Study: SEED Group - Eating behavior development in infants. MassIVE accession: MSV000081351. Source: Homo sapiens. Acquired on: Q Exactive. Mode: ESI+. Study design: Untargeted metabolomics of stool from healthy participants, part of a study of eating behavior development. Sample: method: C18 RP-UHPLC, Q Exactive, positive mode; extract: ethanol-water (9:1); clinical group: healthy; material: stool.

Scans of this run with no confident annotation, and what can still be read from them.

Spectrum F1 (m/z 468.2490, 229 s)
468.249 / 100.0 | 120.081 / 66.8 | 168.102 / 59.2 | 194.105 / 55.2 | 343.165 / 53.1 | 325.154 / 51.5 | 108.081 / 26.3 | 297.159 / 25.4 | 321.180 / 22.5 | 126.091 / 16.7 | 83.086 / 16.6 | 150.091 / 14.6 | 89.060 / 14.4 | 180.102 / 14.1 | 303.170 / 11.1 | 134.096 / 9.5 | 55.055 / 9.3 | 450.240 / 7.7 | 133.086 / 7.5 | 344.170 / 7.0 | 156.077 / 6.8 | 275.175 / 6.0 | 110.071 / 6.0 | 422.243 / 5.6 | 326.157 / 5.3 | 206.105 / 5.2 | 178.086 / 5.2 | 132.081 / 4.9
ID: Losses from the precursor: H2O to 450.240. Assigned ions: 343.165 C19H23N2O4+, 168.102 C9H14NO2+, 120.081 C8H10N+. Best ion formula, uncertain: C26H34N3O5+.

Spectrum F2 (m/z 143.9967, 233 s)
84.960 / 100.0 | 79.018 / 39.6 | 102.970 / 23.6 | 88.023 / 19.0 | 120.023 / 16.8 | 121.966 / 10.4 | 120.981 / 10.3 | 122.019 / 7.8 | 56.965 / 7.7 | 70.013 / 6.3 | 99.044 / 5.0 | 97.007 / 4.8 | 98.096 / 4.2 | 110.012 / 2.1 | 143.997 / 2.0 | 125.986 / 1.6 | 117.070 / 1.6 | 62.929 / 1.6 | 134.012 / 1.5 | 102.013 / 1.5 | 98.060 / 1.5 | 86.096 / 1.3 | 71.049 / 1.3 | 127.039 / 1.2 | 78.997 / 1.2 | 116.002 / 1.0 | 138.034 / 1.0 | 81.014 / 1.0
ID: Likely inorganic or metal-containing ion. This scan alone may not settle the call.

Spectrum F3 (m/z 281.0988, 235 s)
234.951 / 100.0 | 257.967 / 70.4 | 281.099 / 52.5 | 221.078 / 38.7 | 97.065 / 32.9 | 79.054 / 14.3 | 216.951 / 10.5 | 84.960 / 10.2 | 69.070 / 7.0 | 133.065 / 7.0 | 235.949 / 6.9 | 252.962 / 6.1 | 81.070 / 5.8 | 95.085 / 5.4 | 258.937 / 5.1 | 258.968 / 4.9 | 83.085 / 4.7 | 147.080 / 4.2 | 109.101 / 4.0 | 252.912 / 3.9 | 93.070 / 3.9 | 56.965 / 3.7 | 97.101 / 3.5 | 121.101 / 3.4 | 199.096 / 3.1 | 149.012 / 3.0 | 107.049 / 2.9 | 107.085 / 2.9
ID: Losses from the precursor: C2H4O2 to 221.078. Best ion formula, uncertain: C12H18NaO6+. This scan alone may not settle the call. Much of the strong signal is not assigned to this ion.

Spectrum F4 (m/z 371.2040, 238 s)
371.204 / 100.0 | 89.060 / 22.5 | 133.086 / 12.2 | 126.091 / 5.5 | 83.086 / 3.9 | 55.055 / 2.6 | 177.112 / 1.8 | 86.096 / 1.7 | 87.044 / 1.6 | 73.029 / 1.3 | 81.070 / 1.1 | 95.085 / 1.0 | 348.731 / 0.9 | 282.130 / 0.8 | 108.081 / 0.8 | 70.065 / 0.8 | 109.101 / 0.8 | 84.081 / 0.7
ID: Best ion formula, uncertain: C22H28NO4+. What was isolated is the M+1 isotope of that ion.

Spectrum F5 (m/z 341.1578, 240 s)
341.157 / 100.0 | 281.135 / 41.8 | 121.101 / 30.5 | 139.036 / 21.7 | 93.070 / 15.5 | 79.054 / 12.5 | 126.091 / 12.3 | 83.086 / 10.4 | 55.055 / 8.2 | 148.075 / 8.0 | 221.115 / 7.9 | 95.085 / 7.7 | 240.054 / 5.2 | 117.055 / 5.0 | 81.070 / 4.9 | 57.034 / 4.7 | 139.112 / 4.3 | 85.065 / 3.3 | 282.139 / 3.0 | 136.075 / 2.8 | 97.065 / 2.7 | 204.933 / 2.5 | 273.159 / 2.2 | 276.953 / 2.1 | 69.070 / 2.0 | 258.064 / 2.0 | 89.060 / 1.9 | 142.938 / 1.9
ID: Assigned ions: 281.135 C13H22NaO5+, 139.036 C5H8NaO3+, 121.101 C9H13+. Ion C15H26NaO7+, likely [M+Na]+ of C15H26O7; structure open.

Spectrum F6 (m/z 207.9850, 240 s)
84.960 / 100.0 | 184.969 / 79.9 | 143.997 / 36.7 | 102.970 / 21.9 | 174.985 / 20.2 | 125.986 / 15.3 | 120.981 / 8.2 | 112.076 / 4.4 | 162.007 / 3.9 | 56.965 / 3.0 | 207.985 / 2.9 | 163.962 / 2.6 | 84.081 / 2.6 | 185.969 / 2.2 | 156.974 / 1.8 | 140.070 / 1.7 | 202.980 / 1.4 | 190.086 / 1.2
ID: Likely inorganic or metal-containing ion.

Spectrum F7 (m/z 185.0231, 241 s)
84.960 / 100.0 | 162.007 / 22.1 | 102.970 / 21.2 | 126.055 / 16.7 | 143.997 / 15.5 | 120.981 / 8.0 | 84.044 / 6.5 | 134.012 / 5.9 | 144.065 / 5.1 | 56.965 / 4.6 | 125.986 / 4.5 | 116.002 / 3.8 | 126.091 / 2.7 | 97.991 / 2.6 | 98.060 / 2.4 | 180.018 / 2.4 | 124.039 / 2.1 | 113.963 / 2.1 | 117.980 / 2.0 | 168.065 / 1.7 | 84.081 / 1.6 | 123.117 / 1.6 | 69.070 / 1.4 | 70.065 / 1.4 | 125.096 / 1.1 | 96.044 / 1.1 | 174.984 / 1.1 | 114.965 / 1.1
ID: Probably not a sample metabolite as such: calcium adduct ion, CaC5H9N2O3+.

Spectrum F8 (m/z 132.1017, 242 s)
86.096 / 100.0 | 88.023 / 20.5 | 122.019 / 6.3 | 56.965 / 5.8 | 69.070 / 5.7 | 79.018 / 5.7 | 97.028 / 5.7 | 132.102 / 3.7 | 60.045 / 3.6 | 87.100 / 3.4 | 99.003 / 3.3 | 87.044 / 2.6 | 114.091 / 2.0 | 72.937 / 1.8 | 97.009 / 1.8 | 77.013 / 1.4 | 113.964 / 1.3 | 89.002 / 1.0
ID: Losses from the precursor: CH2O2 to 86.096. Main product ions: 86.096 C5H12N+, 69.070 C5H9+. [M+H]+ of C6H13NO2; a weak lead is Leucine, CC(C)CC(N)C(=O)O or something close to it.
Ranked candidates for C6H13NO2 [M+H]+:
  Leucine, CC(C)CC(N)C(=O)O (50%)
  Isoleucine, CCC(C)C(N)C(=O)O (8%)
  Norleucine, CCCCC(N)C(=O)O (3%)
  none of these (39%)

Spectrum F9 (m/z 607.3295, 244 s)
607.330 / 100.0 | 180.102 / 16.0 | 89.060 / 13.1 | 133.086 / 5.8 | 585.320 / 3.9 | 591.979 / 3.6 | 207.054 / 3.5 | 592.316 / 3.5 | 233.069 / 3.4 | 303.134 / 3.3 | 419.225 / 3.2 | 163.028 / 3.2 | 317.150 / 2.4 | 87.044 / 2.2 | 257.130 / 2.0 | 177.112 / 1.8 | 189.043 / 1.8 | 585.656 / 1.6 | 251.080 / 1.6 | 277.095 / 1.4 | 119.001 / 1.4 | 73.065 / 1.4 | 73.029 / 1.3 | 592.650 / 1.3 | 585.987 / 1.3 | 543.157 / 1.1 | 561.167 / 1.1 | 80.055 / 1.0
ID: Best ion formula, uncertain: C29H51O13+. This scan alone may not settle the call.

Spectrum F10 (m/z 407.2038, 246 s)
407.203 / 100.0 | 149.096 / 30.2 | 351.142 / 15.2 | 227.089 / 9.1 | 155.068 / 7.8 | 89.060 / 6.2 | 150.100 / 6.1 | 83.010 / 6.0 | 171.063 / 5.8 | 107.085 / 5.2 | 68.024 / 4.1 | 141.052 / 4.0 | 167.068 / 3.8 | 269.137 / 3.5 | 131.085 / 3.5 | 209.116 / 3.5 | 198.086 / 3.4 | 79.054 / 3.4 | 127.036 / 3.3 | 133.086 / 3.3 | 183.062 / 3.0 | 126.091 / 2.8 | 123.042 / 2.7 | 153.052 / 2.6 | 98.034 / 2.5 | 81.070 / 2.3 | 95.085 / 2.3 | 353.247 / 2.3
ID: Losses from the precursor: C4H8 to 351.142. Ion C20H32NaO7+, likely [M+Na]+ of C20H32O7; structure open.

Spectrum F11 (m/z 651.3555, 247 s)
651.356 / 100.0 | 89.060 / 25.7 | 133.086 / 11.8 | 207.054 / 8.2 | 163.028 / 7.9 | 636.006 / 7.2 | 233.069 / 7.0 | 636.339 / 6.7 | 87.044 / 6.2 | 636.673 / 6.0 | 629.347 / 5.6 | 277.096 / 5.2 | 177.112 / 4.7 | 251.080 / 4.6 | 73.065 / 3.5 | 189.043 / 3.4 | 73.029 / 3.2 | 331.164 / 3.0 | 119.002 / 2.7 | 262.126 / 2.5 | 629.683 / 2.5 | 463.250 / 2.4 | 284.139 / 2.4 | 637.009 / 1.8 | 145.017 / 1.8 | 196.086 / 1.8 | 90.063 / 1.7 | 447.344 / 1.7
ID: Composition C29H56NaO14+; not identified further. This ion alone may not settle the call.

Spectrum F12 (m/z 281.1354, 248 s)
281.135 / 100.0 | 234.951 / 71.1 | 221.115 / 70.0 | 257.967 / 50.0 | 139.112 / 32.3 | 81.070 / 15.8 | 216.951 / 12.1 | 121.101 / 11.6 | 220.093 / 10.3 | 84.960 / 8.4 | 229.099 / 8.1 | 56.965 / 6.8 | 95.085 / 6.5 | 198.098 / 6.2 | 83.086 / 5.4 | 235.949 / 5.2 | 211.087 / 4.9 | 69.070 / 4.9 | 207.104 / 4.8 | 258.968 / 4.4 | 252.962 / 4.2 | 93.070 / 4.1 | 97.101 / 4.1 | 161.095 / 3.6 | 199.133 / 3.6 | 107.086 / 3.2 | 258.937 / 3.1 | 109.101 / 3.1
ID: Likely metal adduct ion.

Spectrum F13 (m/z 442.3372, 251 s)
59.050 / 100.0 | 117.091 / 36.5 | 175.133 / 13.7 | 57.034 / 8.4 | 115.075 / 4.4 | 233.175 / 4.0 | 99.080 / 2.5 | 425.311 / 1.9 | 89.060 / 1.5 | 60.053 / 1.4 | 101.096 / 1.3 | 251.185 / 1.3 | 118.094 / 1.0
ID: Fragment formulas: 233.175 C12H25O4+, 175.133 C9H19O3+, 117.091 C6H13O2+, 115.075 C6H11O2+, 59.050 C3H7O+, 57.034 C3H5O+. [M+NH4]+ of C21H44O8, probably PPG (7), CC(O)COC(C)COC(C)COC(C)COC(C)COC(C)COC(C)CO. Class: Organooxygen compounds.
Ranked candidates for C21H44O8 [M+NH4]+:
  PPG (7), CC(O)COC(C)COC(C)COC(C)COC(C)COC(C)COC(C)CO (86%)
  CC(O)COCC(C)OCC(C)OCC(C)OCC(C)OCC(C)OCC(C)O (3%)
  none of these (11%)

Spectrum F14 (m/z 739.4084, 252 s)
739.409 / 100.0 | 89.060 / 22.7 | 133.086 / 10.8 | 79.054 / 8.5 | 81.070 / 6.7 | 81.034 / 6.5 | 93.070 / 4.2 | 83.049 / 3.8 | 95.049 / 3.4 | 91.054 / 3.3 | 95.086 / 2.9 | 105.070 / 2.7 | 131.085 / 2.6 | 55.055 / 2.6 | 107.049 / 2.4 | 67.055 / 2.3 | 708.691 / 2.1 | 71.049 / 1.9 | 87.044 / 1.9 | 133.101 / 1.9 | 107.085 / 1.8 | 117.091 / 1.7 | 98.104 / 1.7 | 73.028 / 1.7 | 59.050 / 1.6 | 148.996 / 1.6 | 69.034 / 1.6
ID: Ion C33H64NaO16+, likely [M+Na]+ of C33H64O16; structure open. This ion alone may not settle the call.

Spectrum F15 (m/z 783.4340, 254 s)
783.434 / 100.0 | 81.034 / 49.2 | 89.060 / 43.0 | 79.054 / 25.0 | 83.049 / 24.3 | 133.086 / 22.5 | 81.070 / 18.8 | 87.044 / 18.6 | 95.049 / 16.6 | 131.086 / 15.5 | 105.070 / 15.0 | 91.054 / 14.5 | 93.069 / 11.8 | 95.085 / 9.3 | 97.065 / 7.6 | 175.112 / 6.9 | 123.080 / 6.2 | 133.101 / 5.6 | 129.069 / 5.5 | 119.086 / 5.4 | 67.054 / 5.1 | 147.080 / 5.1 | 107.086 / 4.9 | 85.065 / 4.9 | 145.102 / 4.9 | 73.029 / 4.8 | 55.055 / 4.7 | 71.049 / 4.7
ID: Ion C35H68NaO17+, likely [M+Na]+ of C35H68O17; structure open. This ion alone may not settle the call.

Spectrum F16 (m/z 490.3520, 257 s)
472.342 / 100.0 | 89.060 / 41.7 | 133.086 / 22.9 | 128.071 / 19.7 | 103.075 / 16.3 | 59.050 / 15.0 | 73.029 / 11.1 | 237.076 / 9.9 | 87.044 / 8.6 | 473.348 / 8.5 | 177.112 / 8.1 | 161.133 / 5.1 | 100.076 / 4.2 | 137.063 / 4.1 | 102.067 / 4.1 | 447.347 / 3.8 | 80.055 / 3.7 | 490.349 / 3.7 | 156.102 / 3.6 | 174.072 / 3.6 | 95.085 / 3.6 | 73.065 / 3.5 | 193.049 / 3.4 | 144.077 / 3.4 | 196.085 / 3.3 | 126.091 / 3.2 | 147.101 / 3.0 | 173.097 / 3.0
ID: Losses from the precursor: H2O to 472.342. Assigned ions: 472.342 C29H46NO4+, 128.071 C6H10NO2+, 103.075 C5H11O2+. Best ion formula, uncertain: C29H48NO5+.

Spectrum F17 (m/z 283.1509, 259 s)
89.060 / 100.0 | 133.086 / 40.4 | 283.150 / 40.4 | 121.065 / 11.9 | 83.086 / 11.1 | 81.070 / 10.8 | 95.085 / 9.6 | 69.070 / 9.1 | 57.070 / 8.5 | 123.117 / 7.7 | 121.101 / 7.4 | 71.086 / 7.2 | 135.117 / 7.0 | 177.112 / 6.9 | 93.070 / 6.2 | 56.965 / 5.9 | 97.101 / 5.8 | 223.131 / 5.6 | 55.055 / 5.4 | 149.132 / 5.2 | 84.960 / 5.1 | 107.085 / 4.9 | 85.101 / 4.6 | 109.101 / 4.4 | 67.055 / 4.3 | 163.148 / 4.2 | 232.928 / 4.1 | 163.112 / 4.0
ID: Best ion formula, uncertain: C13H24NaO5+. This scan alone may not settle the call.

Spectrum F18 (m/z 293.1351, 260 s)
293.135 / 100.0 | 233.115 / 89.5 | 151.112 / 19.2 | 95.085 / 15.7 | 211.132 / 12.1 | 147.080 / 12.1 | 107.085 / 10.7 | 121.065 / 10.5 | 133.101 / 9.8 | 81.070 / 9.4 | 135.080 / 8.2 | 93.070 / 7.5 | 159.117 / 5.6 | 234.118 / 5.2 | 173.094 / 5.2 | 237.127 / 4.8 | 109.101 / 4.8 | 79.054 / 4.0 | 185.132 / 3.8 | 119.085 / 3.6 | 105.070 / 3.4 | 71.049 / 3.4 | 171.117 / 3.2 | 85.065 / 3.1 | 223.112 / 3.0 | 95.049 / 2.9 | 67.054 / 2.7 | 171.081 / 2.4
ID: Losses from the precursor: C2H4O2 to 233.115. Main product ions: 233.115 C12H18NaO3+, 151.112 C10H15O+, 95.085 C7H11+. Best ion formula, uncertain: C14H22NaO5+.

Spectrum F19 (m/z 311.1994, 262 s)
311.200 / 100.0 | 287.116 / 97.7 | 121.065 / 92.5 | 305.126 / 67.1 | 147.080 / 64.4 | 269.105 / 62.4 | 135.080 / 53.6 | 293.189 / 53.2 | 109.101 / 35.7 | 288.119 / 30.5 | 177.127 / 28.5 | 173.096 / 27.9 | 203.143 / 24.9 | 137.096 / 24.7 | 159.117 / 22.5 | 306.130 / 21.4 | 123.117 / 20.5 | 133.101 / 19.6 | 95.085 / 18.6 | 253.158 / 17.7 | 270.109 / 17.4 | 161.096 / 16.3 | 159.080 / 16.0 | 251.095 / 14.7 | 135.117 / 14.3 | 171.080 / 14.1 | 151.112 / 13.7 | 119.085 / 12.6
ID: Losses from the precursor: H2O to 293.189. Main product ions: 147.080 C10H11O+, 135.080 C9H11O+, 121.065 C8H9O+. Ion C21H27O2+, likely [M+H]+ of C21H26O2; structure open.
